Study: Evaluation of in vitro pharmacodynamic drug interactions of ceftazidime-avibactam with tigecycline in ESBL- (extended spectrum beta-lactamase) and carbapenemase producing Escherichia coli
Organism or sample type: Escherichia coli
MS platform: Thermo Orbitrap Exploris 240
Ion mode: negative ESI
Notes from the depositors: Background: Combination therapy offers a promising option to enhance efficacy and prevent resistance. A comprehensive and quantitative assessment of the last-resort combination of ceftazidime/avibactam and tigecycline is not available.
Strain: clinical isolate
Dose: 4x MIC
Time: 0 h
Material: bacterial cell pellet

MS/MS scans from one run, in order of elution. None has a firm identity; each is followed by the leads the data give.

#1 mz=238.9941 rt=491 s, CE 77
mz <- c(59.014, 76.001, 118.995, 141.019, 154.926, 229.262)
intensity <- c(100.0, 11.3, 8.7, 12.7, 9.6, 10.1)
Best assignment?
Probably not a sample metabolite as such: salt cluster ion, C4H9O8PNa-. This scan alone may not settle the call.

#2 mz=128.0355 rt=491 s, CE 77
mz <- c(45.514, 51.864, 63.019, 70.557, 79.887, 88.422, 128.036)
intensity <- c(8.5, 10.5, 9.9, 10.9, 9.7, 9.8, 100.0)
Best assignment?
Ion formula probably C5H6NO3-. This scan alone may not settle the call.

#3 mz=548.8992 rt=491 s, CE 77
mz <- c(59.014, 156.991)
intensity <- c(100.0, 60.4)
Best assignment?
Probably not a sample metabolite as such: salt cluster ion, C6H12O18P2Na5-.

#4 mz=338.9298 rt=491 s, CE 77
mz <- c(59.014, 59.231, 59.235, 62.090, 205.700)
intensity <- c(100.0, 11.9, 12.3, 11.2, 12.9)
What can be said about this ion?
Probably not a sample metabolite as such: salt cluster ion, C5H10O10PK2-. This scan alone may not settle the call.

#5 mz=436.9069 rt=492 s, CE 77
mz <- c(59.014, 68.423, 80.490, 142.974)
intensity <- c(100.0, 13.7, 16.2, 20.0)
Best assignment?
Probably not a sample metabolite as such: salt cluster ion, C5H7O14PNa5-.

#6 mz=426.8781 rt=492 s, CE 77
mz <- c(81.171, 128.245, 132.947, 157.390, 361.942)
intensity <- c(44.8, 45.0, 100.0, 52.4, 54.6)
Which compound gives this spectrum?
Ion formula probably C16H6BrCl2O5-. This scan alone may not settle the call. Some main peaks are unassigned, so the spectrum may be mixed.

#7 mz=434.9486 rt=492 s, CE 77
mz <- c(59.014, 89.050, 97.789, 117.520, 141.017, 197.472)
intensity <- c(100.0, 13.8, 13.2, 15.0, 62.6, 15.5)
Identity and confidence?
Probably not a sample metabolite as such: salt cluster ion, C8H15O12PNaK2-. This scan alone may not settle the call.

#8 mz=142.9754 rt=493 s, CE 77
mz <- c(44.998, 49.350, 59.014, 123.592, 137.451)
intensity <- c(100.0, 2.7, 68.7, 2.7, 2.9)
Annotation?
Probably not a sample metabolite as such: salt cluster ion, C3H4O4K-.

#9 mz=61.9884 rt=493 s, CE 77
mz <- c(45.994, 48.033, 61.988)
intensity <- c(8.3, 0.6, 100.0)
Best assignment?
The ion is NO3-. Possibly formed in the source.

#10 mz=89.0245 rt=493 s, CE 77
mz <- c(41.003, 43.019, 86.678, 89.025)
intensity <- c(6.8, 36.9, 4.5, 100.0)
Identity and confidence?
The ion is C3H5O3-.
Assigned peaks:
- m/z 41.003 C2HO-
- m/z 43.019 C2H3O-
- m/z 89.025 C3H5O3- precursor

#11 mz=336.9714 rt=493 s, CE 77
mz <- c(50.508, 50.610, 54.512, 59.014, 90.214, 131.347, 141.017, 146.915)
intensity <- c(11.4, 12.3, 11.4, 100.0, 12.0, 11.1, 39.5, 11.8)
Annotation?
Probably not a sample metabolite as such: salt cluster ion, C8H12O8NaK2-. This scan alone may not settle the call.

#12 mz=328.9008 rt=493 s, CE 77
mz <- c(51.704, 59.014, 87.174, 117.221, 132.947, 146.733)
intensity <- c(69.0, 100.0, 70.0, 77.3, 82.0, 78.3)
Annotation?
Probably not a sample metabolite as such: salt cluster ion, C4H9O8ClPK2-.

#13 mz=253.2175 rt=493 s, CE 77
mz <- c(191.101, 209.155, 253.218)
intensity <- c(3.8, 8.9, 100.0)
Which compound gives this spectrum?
Likely formula C16H30O2 ([M-H]-, ion C16H29O2-). This scan alone may not settle the call.
Assigned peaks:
- m/z 209.155 C13H21O2-
- m/z 253.218 C16H29O2- precursor

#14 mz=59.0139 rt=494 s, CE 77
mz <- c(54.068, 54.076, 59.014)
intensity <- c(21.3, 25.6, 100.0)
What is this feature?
The ion is C2H3O2-. This scan alone may not settle the call.

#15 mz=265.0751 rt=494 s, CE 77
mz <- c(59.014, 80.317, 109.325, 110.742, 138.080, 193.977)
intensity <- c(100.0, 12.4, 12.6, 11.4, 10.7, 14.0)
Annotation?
Ion formula probably C10H17O6S-. This scan alone may not settle the call.
Assigned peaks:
- m/z 59.014 C2H3O2-
